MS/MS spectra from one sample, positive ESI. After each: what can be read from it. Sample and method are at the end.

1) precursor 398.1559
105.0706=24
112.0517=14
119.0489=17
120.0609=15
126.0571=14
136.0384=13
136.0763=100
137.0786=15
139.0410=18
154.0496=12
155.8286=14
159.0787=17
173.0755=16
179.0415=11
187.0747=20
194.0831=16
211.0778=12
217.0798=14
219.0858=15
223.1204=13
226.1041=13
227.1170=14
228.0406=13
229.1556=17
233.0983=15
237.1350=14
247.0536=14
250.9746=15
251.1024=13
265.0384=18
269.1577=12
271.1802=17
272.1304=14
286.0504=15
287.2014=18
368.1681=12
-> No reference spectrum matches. No confident formula. Low-mass fragments fit 105.0706 C8H9+. Observed at 62 s.

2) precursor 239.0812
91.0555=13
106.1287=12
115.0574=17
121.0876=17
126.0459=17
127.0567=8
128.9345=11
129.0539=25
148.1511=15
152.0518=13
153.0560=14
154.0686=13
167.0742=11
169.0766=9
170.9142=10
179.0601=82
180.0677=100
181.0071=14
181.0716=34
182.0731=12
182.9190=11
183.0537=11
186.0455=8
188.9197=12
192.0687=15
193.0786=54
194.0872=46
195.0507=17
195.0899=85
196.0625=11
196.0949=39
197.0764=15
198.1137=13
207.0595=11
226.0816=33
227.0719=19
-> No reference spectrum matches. No confident formula. Mass differences fit CO2 to 195.0899, C2H4O2 to 179.0601. Low-mass fragments fit 91.0555 C7H7+. Observed at 133 s.

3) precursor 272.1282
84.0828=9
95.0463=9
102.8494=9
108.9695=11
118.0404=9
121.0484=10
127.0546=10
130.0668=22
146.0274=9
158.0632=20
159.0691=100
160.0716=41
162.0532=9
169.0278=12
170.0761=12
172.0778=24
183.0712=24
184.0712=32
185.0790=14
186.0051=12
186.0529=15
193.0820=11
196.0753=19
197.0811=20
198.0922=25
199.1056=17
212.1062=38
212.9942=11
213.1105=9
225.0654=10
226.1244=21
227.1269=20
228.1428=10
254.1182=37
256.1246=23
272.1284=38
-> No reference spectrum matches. No confident formula. Mass differences fit H2O to 254.1182, C2H4O2 to 212.1062. Low-mass fragments fit 127.0546 C10H7+. Observed at 208 s.

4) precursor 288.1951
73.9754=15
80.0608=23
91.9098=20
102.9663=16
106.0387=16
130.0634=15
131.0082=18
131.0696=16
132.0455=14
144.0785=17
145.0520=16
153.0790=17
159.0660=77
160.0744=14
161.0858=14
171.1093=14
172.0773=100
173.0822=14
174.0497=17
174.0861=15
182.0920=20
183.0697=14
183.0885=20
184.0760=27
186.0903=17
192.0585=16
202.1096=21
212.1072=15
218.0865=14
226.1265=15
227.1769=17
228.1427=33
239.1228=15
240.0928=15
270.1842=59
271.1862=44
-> Best ion formula, uncertain: C18H26NO2+. Some main peaks are unassigned, so the spectrum may be mixed. Observed at 269 s.

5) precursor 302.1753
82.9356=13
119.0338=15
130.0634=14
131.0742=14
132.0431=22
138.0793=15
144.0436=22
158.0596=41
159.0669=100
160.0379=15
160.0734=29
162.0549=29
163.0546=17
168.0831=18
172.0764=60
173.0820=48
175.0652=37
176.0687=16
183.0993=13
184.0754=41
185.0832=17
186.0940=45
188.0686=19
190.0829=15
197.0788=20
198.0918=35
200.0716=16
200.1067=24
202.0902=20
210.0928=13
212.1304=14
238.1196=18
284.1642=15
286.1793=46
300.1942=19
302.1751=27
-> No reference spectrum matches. No confident formula. Mass differences fit H2O to 284.1642. Observed at 296 s.

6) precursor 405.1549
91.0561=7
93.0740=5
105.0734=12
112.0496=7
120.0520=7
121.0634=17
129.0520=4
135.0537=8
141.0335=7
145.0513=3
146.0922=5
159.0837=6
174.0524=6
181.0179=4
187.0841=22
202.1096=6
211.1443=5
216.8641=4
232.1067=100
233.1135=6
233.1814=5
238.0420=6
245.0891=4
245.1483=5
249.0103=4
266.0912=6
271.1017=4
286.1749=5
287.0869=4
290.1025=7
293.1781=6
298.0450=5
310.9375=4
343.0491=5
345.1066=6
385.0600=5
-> Best ion formula, uncertain: C19H26NaO8+. The call may need more than this one scan. (p = 0.72). Observed at 343 s.
Candidates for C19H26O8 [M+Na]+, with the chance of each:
CC(C)Cc1ccc(C(C)C(=O)OC2OC(C(=O)O)C(O)C(O)C2O)cc1 0.30
not listed 0.70
Fragment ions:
m/z 121.0634 C6H10NaO+
m/z 233.1135 C12H18NaO3+
m/z 287.0869 C14H16NaO5+

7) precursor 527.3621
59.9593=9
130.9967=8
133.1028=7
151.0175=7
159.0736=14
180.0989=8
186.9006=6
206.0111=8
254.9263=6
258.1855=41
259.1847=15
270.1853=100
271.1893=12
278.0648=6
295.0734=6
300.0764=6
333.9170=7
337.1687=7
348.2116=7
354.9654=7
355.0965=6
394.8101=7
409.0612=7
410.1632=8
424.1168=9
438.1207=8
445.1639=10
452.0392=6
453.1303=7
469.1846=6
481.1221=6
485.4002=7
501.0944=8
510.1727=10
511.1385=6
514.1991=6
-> Best ion formula, uncertain: C35H47N2O2+. (p = 0.54). Observed at 346 s.
Candidates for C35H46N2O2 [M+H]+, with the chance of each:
COc1ccc2c(c1)C13CCCCC1C(C2)N(CC1CCCC2C4Cc5ccc(O)cc5C12CCN4C)CC3 0.13
not listed 0.87
Fragment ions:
m/z 258.1855 C17H24NO+
m/z 270.1853 C18H24NO+

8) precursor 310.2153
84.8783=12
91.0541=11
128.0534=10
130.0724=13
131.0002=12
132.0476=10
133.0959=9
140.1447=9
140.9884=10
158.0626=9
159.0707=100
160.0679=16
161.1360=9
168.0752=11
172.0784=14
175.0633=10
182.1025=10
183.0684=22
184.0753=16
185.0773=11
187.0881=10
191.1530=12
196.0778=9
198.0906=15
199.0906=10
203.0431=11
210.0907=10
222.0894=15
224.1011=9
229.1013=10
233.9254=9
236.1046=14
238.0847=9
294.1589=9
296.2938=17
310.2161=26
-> Best ion formula, uncertain: C21H28NO+. This scan alone may not settle the call. Some main peaks are unassigned, so the spectrum may be mixed. Observed at 390 s.

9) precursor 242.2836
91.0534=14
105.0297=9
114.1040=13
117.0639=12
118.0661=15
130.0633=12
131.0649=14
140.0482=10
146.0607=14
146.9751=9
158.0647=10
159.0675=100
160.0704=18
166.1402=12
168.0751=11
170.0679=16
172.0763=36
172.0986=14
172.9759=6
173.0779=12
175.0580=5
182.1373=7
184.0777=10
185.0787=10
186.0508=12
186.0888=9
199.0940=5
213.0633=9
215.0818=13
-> Best ion formula, uncertain: C16H36N+. Some main peaks are unassigned, so the spectrum may be mixed. Observed at 401 s.

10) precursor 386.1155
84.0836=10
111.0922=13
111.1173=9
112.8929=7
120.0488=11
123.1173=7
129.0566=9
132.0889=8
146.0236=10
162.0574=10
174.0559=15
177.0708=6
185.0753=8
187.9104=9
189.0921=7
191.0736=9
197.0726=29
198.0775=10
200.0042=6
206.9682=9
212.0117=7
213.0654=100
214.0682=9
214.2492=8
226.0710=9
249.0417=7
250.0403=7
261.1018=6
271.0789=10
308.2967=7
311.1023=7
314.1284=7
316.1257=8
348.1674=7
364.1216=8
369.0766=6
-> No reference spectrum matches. No confident formula. Low-mass fragments fit 123.1173 C9H15+, 111.1173 C8H15+, 111.0922 C6H11N2+. Observed at 407 s.

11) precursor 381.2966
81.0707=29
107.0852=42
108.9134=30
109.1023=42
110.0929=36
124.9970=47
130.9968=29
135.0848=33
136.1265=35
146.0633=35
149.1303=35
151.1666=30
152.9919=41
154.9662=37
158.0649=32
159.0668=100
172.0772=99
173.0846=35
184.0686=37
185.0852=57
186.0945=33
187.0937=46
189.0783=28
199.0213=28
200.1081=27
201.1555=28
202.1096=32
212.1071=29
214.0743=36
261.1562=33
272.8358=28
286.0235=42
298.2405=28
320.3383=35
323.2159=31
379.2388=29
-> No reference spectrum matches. No confident formula. Low-mass fragments fit 109.1023 C8H13+, 81.0707 C6H9+. Observed at 541 s.

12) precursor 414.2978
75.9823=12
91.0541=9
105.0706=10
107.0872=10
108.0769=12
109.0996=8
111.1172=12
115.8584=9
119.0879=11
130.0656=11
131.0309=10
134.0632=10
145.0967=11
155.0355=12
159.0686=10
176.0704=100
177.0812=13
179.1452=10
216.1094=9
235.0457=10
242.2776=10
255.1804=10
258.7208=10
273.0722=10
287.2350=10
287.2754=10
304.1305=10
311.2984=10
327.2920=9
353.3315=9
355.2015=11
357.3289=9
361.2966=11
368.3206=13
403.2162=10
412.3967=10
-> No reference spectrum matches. No confident formula. Low-mass fragments fit 145.0967 C6H13N2O2+, 130.0656 C9H8N+, 111.1172 C8H15+, 105.0706 C8H9+, 91.0541 C7H7+. Observed at 578 s.

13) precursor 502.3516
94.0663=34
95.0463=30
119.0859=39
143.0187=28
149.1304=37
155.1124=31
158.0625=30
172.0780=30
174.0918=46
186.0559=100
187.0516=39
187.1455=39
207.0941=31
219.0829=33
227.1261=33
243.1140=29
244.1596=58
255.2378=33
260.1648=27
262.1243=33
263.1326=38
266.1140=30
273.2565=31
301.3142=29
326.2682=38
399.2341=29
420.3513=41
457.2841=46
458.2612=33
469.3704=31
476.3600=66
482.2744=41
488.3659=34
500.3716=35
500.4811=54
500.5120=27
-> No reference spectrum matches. No confident formula. Low-mass fragments fit 119.0859 C9H11+, 94.0663 C6H8N+. Observed at 632 s.

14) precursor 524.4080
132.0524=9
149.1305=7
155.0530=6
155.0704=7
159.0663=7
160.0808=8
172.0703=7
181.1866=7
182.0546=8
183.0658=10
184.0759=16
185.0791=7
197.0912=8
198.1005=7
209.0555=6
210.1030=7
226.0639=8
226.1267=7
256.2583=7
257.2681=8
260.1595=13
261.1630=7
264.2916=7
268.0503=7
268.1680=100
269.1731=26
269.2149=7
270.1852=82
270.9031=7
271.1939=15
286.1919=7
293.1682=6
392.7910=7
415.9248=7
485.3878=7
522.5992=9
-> Best ion formula, uncertain: C27H59NO6P+. Observed at 657 s.

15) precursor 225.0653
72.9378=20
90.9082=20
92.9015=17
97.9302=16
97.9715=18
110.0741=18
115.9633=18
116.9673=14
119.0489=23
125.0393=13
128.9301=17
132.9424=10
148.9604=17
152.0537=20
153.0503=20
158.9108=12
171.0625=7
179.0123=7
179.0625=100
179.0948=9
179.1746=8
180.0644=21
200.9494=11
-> Best ion formula, uncertain: C13H9N2O2+. Some main peaks are unassigned, so the spectrum may be mixed. Observed at 837 s.

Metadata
Study organism: Homo sapiens
MS platform: maXis
Study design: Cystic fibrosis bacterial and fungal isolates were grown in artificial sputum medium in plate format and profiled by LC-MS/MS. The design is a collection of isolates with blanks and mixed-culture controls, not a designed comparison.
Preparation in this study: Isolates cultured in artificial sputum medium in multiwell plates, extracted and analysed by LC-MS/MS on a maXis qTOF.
Medium: artificial sputum medium
Material: culture
Data set: CF Strains ASM Media
